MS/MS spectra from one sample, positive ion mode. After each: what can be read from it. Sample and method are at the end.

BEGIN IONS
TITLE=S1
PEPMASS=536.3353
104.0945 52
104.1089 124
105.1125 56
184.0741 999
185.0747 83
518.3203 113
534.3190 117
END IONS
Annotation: Probably PC 18:1, C26H50NO8P, as [M+H]+. This scan alone may not settle the call. RT 351 s.
Fragment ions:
  184.0741: C5H15NO4P+

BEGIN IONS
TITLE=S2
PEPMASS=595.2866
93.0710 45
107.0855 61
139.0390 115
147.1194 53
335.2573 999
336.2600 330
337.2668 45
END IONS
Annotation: A weak lead: LPI 18:3, C27H47O12P, [M+H]+. RT 370 s.
Fragment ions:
  93.0710: C7H9+
  107.0855: C8H11+
  139.0390: C7H7O3+
  335.2573: C21H35O3+

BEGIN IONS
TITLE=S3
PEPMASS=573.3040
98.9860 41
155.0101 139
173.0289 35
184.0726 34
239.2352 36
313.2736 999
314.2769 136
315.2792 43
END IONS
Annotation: Probably LPI 16:0, C25H49O12P, as [M+H]+. RT 408 s.
Fragment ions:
  155.0101: C3H8O5P+
  313.2736: C19H37O3+

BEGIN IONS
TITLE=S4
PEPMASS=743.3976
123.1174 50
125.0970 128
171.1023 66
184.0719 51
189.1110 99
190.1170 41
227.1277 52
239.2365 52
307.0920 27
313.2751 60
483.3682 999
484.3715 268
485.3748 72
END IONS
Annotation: A weak lead: PI 25:1;O2, C34H63O15P, [M+H]+. RT 440 s.
Fragment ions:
  123.1174: C9H15+
  125.0970: C8H13O+
  171.1023: C9H15O3+
  227.1277: C12H19O4+
  239.2365: C16H31O+
  313.2751: C19H37O3+
  483.3682: C28H51O6+

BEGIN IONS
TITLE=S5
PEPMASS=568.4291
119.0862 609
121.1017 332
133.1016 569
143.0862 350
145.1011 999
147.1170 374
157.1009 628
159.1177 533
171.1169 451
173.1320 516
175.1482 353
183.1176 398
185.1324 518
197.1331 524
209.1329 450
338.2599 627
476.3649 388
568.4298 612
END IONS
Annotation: Small ions: 171.1169 C13H15+, 159.1177 C12H15+, 157.1009 C12H13+, 147.1170 C11H15+, 145.1011 C11H13+, 143.0862 C11H11+, 133.1016 C10H13+, 121.1017 C9H13+, 119.0862 C9H11+. RT 579 s.

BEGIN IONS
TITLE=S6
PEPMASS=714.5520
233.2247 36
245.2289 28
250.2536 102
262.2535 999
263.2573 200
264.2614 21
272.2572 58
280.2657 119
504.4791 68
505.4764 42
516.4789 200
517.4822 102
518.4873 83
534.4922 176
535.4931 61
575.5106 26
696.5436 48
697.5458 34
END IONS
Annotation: A weak lead: HexCer 34:2;O3, C40H75NO9, [M+H]+. RT 594 s.
Fragment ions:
  250.2536: C17H32N+
  262.2535: C18H32N+
  504.4791: C33H62NO2+
  505.4764: C37H61+
  516.4789: C34H62NO2+
  517.4822: C31H65O5+
  696.5436: C40H74NO8+

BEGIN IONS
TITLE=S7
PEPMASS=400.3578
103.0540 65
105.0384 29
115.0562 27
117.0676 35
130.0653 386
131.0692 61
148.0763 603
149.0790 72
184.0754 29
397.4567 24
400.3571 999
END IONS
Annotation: Ranked ion formulas (unconfirmed): C27H46NO+ (score 0.87, explains 60%). The first would be C27H45NO as [M+H]+. If C27H46NO+: peaks explained: 148.0763 C9H10NO+, 130.0653 C9H8N+, 103.0540 C8H7+. RT 610 s.

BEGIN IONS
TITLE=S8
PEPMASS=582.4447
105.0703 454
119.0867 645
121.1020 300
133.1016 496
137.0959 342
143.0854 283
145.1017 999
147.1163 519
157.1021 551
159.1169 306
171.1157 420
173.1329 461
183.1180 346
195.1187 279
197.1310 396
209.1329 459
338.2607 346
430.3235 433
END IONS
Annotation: Small ions: 173.1329 C13H17+, 159.1169 C12H15+, 157.1021 C12H13+, 145.1017 C11H13+, 143.0854 C11H11+, 133.1016 C10H13+, 121.1020 C9H13+, 105.0703 C8H9+. RT 631 s.

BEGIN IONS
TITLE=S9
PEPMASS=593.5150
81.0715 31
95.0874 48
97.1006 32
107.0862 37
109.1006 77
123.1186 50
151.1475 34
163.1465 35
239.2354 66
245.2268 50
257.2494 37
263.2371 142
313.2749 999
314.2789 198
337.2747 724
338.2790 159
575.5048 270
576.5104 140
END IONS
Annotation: Ion formula probably C37H69O5+. RT 635 s.
Fragment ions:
  109.1006: C8H13+
  245.2268: C18H29+
  263.2371: C18H31O+
  313.2749: C19H37O3+
  337.2747: C21H37O3+
  575.5048: C37H67O4+
  576.5104: C37H68O4+•

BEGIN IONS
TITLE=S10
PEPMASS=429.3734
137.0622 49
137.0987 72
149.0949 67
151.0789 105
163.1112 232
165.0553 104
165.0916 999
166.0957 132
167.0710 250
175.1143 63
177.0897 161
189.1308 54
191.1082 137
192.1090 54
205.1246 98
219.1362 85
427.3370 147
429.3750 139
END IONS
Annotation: The ion is C29H49O2+. This scan alone may not settle the call. RT 640 s.
Fragment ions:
  163.1112: C11H15O+
  165.0916: C10H13O2+
  429.3750: C29H49O2+ (precursor)

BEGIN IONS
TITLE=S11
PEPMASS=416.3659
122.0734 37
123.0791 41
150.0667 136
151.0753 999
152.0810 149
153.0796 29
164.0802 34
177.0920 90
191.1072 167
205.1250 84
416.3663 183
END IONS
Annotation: Ranked ion formulas (unconfirmed): C24H51NO2P+ (score 0.09, explains 54%). RT 653 s.

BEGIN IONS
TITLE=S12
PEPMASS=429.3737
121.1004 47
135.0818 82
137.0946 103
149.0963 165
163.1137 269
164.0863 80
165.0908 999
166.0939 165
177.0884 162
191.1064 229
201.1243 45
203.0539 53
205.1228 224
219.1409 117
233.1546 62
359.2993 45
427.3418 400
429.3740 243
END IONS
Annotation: The ion is C29H49O2+. Likely class: Prenol lipids. This scan alone may not settle the call. RT 666 s.
Candidates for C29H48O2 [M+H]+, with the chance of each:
  C=C(C)CCCC(C)CCCC(C)CCCC1(C)CCc2c(C)c(O)c(C)c(C)c2O1: 0.30
  C=C(C)C(CCC(C)CCCC(C)C)CCC1(C)CCc2c(C)c(O)c(C)c(C)c2O1: 0.03
  other: 0.67
Fragment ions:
  149.0963: C10H13O+
  165.0908: C10H13O2+
  191.1064: C12H15O2+
  205.1228: C13H17O2+
  233.1546: C15H21O2+
  429.3740: C29H49O2+ (precursor)

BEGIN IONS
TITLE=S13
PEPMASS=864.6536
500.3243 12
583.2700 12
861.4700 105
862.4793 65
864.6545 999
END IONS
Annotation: The ion is C48H91NNaO10+. This ion alone may not settle the call. RT 680 s.

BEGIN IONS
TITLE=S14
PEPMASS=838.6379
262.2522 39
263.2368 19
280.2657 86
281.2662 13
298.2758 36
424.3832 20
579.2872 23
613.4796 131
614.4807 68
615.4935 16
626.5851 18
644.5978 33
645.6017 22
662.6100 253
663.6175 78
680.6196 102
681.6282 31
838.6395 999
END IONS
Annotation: A weak lead: HexCer 40:1;O4, C46H89NO10, [M+Na]+. This ion alone may not settle the call. RT 680 s.
Fragment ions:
  263.2368: C18H31O+
  298.2758: C18H36NO2+
  626.5851: C40H77NNaO2+
  645.6017: C39H81O6+
  662.6100: C42H80NO4+
  838.6395: C46H89NNaO10+ (precursor)

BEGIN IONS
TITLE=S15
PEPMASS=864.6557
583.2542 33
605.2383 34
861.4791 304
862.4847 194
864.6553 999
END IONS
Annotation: The ion is C48H91NNaO10+. This ion alone may not settle the call. RT 686 s.

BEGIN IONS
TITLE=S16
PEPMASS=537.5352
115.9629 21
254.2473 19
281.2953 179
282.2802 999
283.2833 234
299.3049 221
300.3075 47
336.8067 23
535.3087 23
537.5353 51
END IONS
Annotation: [M+H]+ of C34H68N2O2; a weak lead is N-[2-(hexadecanoylamino)ethyl]hexadecanamide, CCCCCCCCCCCCCCCC(=O)NCCNC(=O)CCCCCCCCCCCCCCC or something close to it. Likely class: Fatty Acyls. RT 717 s.
Candidates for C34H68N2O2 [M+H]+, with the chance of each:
  N-[2-(hexadecanoylamino)ethyl]hexadecanamide, CCCCCCCCCCCCCCCC(=O)NCCNC(=O)CCCCCCCCCCCCCCC: 0.68
  other: 0.32
Fragment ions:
  281.2953: C18H37N2+
  282.2802: C18H36NO+
  537.5353: C34H69N2O2+ (precursor)

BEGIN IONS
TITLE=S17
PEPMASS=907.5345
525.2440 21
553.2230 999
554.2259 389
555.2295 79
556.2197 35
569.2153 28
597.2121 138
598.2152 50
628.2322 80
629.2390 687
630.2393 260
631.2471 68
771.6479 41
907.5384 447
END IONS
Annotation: Likely formula C55H72N4O6 ([M+Na]+, ion C55H72N4NaO6+). Likely class: Tetrapyrroles and derivatives. RT 778 s.
Candidates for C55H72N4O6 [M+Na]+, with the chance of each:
  Pheophytin-b, C=Cc1c(C)c2cc3nc(c4c5[nH]c(cc6nc(cc1[nH]2)C(C=O)=C6CC)c(C)c5C(=O)C4C(=O)OC)C(CCC(=O)OCC=C(C)CCCC(C)CCCC(C)CCCC(C)C)C3C: 0.23
  C=CC1=C(C)C2=NC1=CC1=NC(=CC3=NC4=C(C5=NC(=C2)C(C)C5CC(O)C(=O)OCC=C(C)CCCC(C)CCCC(C)CCCC(C)C)C(C(=O)OC)C(=O)C4=C3C)C(CC)=C1C: 0.04
  other: 0.73
Fragment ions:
  597.2121: C34H30N4NaO5+
  907.5384: C55H72N4NaO6+ (precursor)

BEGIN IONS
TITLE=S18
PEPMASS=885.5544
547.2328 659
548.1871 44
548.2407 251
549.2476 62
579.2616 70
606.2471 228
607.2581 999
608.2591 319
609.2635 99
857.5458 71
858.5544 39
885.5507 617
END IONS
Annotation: Likely formula C55H72N4O6 ([M+H]+, ion C55H73N4O6+). Likely class: Tetrapyrroles and derivatives. RT 779 s.
Candidates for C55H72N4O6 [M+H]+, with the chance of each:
  C=CC1=C(C)C2=NC1=CC1=NC(=C(CC)C1=CO)C=c1[nH]c3c(c1C)C(=O)C(C(=O)OC)C=3C1=NC(=C2)C(C)C1CCC(=O)OCC=C(C)CCCC(C)CCCC(C)CCCC(C)C: 0.30
  C=CC1=C(C)C2=NC1=CC1=NC(=CC3=NC4=C(C5=NC(=C2)C(C)C5CCC(=O)OCC=C(C)CCCC(C)CCCC(C)CCCC(C)C)C(O)(C(=O)OC)C(=O)C4=C3C)C(CC)=C1C: 0.07
  C=CC1=C2C=C3N=C(C=c4[nH]c5c(c4C)C(=O)C(C(=O)OC)C=5C4=NC(=CC(=N2)C1=CO)C(C)C4CCC(=O)OCC=C(C)CCCC(C)CCCC(C)CCCC(C)C)C(CC)=C3C: 0.04
  other: 0.59
Fragment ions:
  547.2328: C33H31N4O4+
  548.2407: C33H32N4O4+•
  579.2616: C34H35N4O5+
  606.2471: C35H34N4O6+•
  607.2581: C35H35N4O6+
  885.5507: C55H73N4O6+ (precursor)

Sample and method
Source given for the study: food metagenome
MS platform: maXis
Material: Tea_leaf_unsweetened
Food category: food_source_plant
Setting: solid material, frozen
Method: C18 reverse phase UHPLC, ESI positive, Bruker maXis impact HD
Extract: ethanol-water (19:1)
Study: GFOP - Food - Beverage - Data set 1
Repository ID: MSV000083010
